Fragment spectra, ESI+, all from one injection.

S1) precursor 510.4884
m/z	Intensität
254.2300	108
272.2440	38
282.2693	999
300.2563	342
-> Best ion formula, uncertain: C32H64NO3+. This scan alone may not settle the call. Much of the strong signal is not assigned to this ion. RT = 20.5 min

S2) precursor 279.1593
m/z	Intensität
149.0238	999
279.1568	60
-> Likely formula C16H22O4 ([M+H]+, ion C16H23O4+). Likely class: Benzene and substituted derivatives. RT = 20.7 min.
Possible structures for C16H22O4 [M+H]+ (probability): Diisobutyl phthalate, CC(C)COC(=O)c1ccccc1C(=O)OCC(C)C (0.26) | Octyl hydrogen phthalate, CCCCCCCCOC(=O)c1ccccc1C(=O)O (0.06) | Dibutyl phthalate, CCCCOC(=O)c1ccccc1C(=O)OCCCC (0.06) | none of these (0.62)

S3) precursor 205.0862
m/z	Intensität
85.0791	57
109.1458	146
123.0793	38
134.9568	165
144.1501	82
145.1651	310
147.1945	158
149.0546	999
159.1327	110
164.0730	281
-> Best ion formula, uncertain: C12H13O3+. This scan alone may not settle the call. Much of the strong signal is not assigned to this ion. RT = 20.0 min

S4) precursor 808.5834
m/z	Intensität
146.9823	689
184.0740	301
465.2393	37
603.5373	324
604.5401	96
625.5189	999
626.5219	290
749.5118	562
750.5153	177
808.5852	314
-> Mass differences fit C3H9N to 749.5118. Composition C44H84NNaO8P+; not identified further. Likely class: Glycerophospholipids. RT = 20.7 min

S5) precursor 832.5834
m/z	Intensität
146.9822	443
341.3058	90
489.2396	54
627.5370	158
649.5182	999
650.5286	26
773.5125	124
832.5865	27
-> Mass differences fit C3H9N to 773.5125. Tentatively the lipid PC 38:4 (C46H84NO8P, [M+Na]+). RT = 20.5 min

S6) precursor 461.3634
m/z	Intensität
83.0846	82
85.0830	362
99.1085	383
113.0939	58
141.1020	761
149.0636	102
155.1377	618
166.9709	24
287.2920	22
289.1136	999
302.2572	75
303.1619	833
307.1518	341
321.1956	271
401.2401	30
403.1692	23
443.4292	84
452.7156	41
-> Composition C29H49O4+; not identified further. This scan alone may not settle the call. Much of the strong signal is not assigned to this ion. RT = 20.7 min

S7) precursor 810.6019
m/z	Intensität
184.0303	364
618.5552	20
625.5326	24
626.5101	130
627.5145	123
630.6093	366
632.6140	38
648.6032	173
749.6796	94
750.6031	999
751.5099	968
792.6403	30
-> Best ion formula, uncertain: C46H85NO8P+. This scan alone may not settle the call. RT = 20.7 min

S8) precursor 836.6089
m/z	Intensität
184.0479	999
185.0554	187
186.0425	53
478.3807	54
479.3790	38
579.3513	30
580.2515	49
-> Best ion formula, uncertain: C44H86NO13+. This scan alone may not settle the call. Much of the strong signal is not assigned to this ion. RT = 20.1 min

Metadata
Sample origin: Homo sapiens
MS platform: LTQ Velos ETD
Run details: method: lipidomics LC-MS/MS positive mode; clinical group: reference population (no known metabolic disease); material: cerebrospinal fluid
Data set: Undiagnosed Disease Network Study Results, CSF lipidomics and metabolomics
